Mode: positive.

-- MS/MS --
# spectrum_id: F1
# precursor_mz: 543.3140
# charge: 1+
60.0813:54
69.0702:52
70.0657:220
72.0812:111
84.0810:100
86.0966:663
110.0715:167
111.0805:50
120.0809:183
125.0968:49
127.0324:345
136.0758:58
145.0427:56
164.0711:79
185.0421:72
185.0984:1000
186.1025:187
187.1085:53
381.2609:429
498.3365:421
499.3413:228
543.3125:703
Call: Tentative composition C24H43N6O8+. This spectrum alone may not be enough to confirm it. Retention 3.6 min.

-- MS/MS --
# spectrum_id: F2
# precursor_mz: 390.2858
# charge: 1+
86.0603:202
104.0707:1000
149.0236:179 C8H5O3+
174.1488:44 C9H20NO2+
204.1600:86 C10H22NO3+ (loss of C10H18O3)
373.2020:43
390.2856:178 precursor
Call: Tentative composition C20H40NO6+. A better scan would help confirm this. Retention 3.6 min.

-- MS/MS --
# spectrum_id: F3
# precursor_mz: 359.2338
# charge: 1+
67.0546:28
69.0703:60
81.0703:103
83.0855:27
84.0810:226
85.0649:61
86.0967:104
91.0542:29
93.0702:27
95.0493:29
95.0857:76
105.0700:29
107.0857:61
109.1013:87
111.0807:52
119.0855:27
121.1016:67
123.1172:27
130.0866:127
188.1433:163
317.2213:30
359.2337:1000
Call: Small ions: 130.0866 C6H12NO2+, 123.1172 C9H15+, 121.1016 C9H13+, 119.0855 C9H11+, 111.0807 C7H11O+, 109.1013 C8H13+, 107.0857 C8H11+, 105.0700 C8H9+, 95.0857 C7H11+, 95.0493 C6H7O+, 93.0702 C7H9+, 91.0542 C7H7+, 86.0967 C5H12N+, 85.0649 C5H9O+, 84.0810 C5H10N+, 83.0855 C6H11+, 81.0703 C6H9+, 69.0703 C5H9+, 67.0546 C5H7+. Formula candidates: C21H31N2O3+ (100% of fragment height). Retention 3.6 min.

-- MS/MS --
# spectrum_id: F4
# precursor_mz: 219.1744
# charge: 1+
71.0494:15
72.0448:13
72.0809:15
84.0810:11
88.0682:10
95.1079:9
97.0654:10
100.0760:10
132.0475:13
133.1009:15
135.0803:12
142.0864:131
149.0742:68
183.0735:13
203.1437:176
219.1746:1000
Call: Tentative composition C15H23O+. A better scan would help confirm this. Retention 3.6 min.

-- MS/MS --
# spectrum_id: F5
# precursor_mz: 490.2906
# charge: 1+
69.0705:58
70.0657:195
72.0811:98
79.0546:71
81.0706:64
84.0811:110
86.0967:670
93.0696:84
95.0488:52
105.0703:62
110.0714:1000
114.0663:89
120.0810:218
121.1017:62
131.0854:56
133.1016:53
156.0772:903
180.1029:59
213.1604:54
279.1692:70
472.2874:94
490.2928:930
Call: Small ions: 133.1016 C10H13+, 131.0854 C10H11+, 121.1017 C9H13+, 120.0810 C8H10N+, 114.0663 C4H8N3O+, 110.0714 C5H8N3+, 105.0703 C8H9+, 93.0696 C7H9+, 86.0967 C5H12N+, 84.0811 C5H10N+, 81.0706 C6H9+, 79.0546 C6H7+, 72.0811 C4H10N+, 70.0657 C4H8N+, 69.0705 C5H9+. Formula candidates: C26H40N3O6+ (96% of fragment height). Retention 3.7 min.

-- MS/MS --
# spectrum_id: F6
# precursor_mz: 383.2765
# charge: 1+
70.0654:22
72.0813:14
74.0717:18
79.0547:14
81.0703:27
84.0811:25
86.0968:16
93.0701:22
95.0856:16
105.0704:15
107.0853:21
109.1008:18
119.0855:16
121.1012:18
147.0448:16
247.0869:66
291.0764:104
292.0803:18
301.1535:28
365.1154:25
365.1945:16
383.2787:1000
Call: Small ions: 121.1012 C9H13+, 119.0855 C9H11+, 109.1008 C8H13+, 107.0853 C8H11+, 105.0704 C8H9+, 95.0856 C7H11+, 93.0701 C7H9+, 86.0968 C5H12N+, 84.0811 C5H10N+, 81.0703 C6H9+, 79.0547 C6H7+, 74.0717 C2H8N3+, 72.0813 C4H10N+, 70.0654 C4H8N+. Retention 3.7 min.

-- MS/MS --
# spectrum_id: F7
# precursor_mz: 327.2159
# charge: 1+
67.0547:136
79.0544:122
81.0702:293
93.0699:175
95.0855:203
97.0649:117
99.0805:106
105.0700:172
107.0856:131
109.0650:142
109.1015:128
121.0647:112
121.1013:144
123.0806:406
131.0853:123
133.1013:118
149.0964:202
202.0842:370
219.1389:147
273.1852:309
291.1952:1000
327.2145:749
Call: Neutral losses: 2 H2O to 291.1952, 3 H2O to 273.1852. Small ions: 149.0964 C10H13O+, 133.1013 C10H13+, 123.0806 C8H11O+, 121.1013 C9H13+, 109.1015 C8H13+, 109.0650 C7H9O+, 107.0856 C8H11+, 105.0700 C8H9+, 99.0805 C6H11O+, 97.0649 C6H9O+, 95.0855 C7H11+, 93.0699 C7H9+, 81.0702 C6H9+, 79.0544 C6H7+, 67.0547 C5H7+. Retention 3.7 min.

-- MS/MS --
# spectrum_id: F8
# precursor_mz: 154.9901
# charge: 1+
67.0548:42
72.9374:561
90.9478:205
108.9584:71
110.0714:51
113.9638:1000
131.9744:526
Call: Reads as inorganic or metal-containing ion. Retention 3.7 min.

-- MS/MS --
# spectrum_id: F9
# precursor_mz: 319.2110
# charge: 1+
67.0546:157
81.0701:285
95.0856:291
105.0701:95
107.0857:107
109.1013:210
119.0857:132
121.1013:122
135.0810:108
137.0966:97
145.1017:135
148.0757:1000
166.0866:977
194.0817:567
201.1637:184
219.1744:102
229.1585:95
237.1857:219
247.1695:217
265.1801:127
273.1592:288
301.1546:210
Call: Ion C16H31O6+, likely [M+H]+ of C16H30O6; structure open. Some main peaks are unassigned, so the spectrum may be mixed. Retention 3.7 min.

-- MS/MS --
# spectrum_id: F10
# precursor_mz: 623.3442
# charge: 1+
70.0655:55 C4H8N+
86.0965:134 C5H12N+
89.0597:60
120.0809:50 C8H10N+
180.1023:107 C10H14NO2+
299.1375:191 C14H21NO6+•
301.1545:114 C17H21N2O3+
303.1701:53 C17H23N2O3+
343.1660:272 C19H23N2O4+
344.1732:346 C19H24N2O4+•
373.1755:50 C20H25N2O5+
374.1797:71
394.2121:55 C23H28N3O3+
466.2340:1000 C26H32N3O5+ (loss of C8H15NO2)
467.2402:359
468.2510:167 C26H34N3O5+ (loss of C8H13NO2)
591.3184:303 C33H43N4O6+ (loss of CH4O)
592.3222:70
Call: Tentative composition C34H47N4O7+. Retention 3.7 min.

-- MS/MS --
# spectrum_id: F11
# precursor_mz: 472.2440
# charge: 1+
86.0966:42 C5H12N+
124.0758:44 C7H10NO+
168.0656:62 C8H10NO3+
180.1021:1000 C10H14NO2+
181.1061:47
303.1700:259 C17H23N2O3+ (loss of C8H11NO3)
347.1606:269 C18H23N2O5+ (loss of C7H11NO)
Call: Tentative composition C25H34N3O6+. This ion alone may not settle the call. Retention 3.8 min.

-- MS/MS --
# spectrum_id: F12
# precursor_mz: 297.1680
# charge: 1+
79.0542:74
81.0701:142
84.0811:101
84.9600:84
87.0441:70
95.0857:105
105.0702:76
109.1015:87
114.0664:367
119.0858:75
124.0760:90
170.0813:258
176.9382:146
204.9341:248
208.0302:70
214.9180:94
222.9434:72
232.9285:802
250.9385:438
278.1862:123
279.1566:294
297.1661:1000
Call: Neutral losses: H2O to 279.1566. Small ions: 124.0760 C7H10NO+, 119.0858 C9H11+, 109.1015 C8H13+, 105.0702 C8H9+, 95.0857 C7H11+, 87.0441 C4H7O2+, 84.0811 C5H10N+, 81.0701 C6H9+, 79.0542 C6H7+. Retention 3.8 min.

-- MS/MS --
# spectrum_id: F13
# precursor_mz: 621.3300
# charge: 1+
86.0964:49 C5H12N+
89.0599:53
164.0705:42 C9H10NO2+
297.1232:41 C17H17N2O3+
299.1386:71 C17H19N2O3+
313.1544:56 C18H21N2O3+
333.1849:42 C23H25O2+
346.1918:53 C22H24N3O+
348.2070:59 C22H26N3O+
373.1762:1000 C20H25N2O5+
374.1801:101
406.2130:53 C24H28N3O3+
421.2370:50 C27H33O4+
464.2181:239 C26H30N3O5+ (loss of C8H15NO2)
465.2254:152
466.2298:50
496.2443:84 C27H34N3O6+ (loss of C7H11NO)
497.2521:75
589.3023:108 C33H41N4O6+ (loss of CH4O)
Call: Tentative composition C34H45N4O7+. Retention 3.8 min.

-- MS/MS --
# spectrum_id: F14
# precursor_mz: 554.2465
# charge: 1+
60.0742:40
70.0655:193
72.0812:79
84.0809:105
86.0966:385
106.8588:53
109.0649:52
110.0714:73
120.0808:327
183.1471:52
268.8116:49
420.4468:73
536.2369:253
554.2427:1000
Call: Neutral losses: H2O to 536.2369. Formula candidates: C31H30F2N7O+ (79% of fragment height); C27H37N3NaO8+ (79% of fragment height). If right, neutral C31H29F2N7O, [M+H]+. If C31H30F2N7O+: fragments: 536.2369 C31H28F2N7+, 120.0808 C8H10N+, 110.0714 C5H8N3+, 109.0649 C7H9O+, 86.0966 C5H12N+, 84.0809 C5H10N+, 72.0812 C4H10N+, 70.0655 C4H8N+. Retention 3.8 min.

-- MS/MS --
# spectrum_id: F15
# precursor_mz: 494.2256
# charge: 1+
70.0656:56 C4H8N+
84.0808:50 C5H10N+
86.0966:160 C5H12N+
184.0737:168 C10H11NNaO+
191.0553:50 C7H11O6+
202.0838:1000 C10H13NNaO2+
206.0808:95 C11H12NO3+
325.1545:88 C19H21N2O3+ (loss of C6H12NNaO3)
369.1414:51 C18H22N2NaO5+ (loss of C7H11NO)
494.2253:818 precursor
Call: Tentative composition C25H33N3NaO6+. This ion alone may not settle the call. Retention 3.8 min.

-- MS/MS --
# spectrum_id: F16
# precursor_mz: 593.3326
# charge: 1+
285.1592:72 C17H21N2O2+
343.1655:424 C19H23N2O4+
344.1731:1000 C19H24N2O4+•
345.1765:99
468.2492:114 C26H34N3O5+ (loss of C7H11NO)
469.2562:59
593.3337:167 precursor
Call: Ion C33H45N4O6+, likely [M+H]+ of C33H44N4O6; structure open. Class: Tetrapyrroles and derivatives. Retention 3.8 min.
Chance of each structure for C33H44N4O6 [M+H]+: CCC1=C(C)C(Cc2[nH]c(C=C3N=C(CC4NC(=O)C(C)C4CC)C(C)=C3CCC(=O)O)c(CCC(=O)O)c2C)NC1=O (in silico), p=0.16; other, p=0.84

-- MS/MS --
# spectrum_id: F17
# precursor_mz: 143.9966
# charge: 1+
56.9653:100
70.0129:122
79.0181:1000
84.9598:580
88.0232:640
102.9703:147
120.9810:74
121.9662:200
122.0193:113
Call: Reads as inorganic or metal-containing ion. A better scan would help confirm this. Retention 3.8 min.

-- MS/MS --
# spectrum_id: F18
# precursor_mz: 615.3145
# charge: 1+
146.0577:140 C7H9NNaO+
148.0733:333 C7H11NNaO+
189.0760:104 C8H13O5+
190.0839:339 C9H13NNaO2+
202.0839:1000 C10H13NNaO2+
255.1858:64 C17H23N2+
279.1472:62 C16H20N2NaO+
281.1620:102
307.1416:79
313.1516:276
315.1675:162
321.1573:85
322.1649:80 C17H24NO5+
325.1523:264
327.1675:88
365.1475:199
366.1545:306
367.1612:84 C16H23N4O6+
490.2311:223 C26H33N3NaO5+ (loss of C7H11NO)
491.2379:151 C26H34N3NaO5+•
492.2465:110 C26H35N3NaO5+ (loss of C7H9NO)
615.3156:633 precursor
Call: [M+Na]+ of C33H44N4O6; best candidate, uncertain: Urobilinogen, CCC1=C(C)C(Cc2[nH]c(Cc3[nH]c(CC4NC(=O)C(C)=C4CC)c(C)c3CCC(=O)O)c(CCC(=O)O)c2C)NC1=O. Class: Tetrapyrroles and derivatives. Retention 3.8 min.
Chance of each structure for C33H44N4O6 [M+Na]+: Urobilinogen, CCC1=C(C)C(Cc2[nH]c(Cc3[nH]c(CC4NC(=O)C(C)=C4CC)c(C)c3CCC(=O)O)c(CCC(=O)O)c2C)NC1=O, p=0.64; CCC1=C(C)C(Cc2[nH]c(Cc3[nH]c(CC4NC(=O)C(CC)=C4C)c(C)c3CCC(=O)O)c(CCC(=O)O)c2C)NC1=O, p=0.04; other, p=0.32

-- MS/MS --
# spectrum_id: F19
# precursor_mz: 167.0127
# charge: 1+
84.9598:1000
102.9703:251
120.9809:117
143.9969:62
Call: Reads as inorganic or metal-containing ion. Retention 3.8 min.

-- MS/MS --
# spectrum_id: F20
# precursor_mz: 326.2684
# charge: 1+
55.0548:80 C4H7+
57.0704:92 C4H9+
60.0448:111 C2H6NO+
69.0702:107 C5H9+
81.0701:175 C6H9+
82.0654:495 C5H8N+
83.0857:146 C6H11+
93.0700:142 C7H9+
94.0652:142 C6H8N+
95.0857:109 C7H11+
97.1013:180 C7H13+
105.0698:107 C8H9+
107.0856:149 C8H11+
110.0603:141 C6H8NO+
112.0759:138 C6H10NO+
119.0859:77 C9H11+
121.1015:80 C9H13+
181.1589:114 C12H21O+ (loss of C7H15NO2)
290.2472:149 C19H32NO+ (loss of 2 H2O)
308.2580:1000 C19H34NO2+ (loss of H2O)
309.2612:80
326.2710:128 precursor
Call: Tentatively the lipid SPB 19:3;O3 (C19H35NO3, [M+H]+). Retention 3.8 min.

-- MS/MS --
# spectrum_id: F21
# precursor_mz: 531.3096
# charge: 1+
86.0966:79 C5H12N+
126.0221:1000 C2H8NO3S+
225.1641:64 C17H21+
253.1957:82 C19H25+
255.2120:55 C19H27+
317.2265:92
335.2378:251
353.2483:201
460.2509:108 C26H38NO4S+ (loss of H9NO3)
478.2628:372 C26H40NO5S+ (loss of 2 H2O + NH3)
496.2704:150
Call: Tentative composition C26H47N2O7S+. Class: Steroids and steroid derivatives. Retention 3.8 min.
Chance of each structure for C26H43NO7S [M+NH4]+: CC(CCC(=O)NCCS(=O)(=O)O)C1CCC2C3C(=O)C(O)C4CC(O)CCC4(C)C3CCC12C (in silico), p=0.14; other, p=0.86

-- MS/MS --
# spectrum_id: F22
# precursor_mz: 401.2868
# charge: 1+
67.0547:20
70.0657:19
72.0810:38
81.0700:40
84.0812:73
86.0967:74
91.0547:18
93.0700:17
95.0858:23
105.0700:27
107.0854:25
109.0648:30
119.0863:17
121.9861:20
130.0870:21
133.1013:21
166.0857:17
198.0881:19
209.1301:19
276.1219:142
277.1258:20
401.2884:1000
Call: Small ions: 133.1013 C10H13+, 130.0870 C6H12NO2+, 119.0863 C9H11+, 107.0854 C8H11+, 105.0700 C8H9+, 95.0858 C7H11+, 93.0700 C7H9+, 91.0547 C7H7+, 86.0967 C5H12N+, 84.0812 C5H10N+, 81.0700 C6H9+, 72.0810 C4H10N+, 70.0657 C4H8N+, 67.0547 C5H7+. Retention 3.9 min.
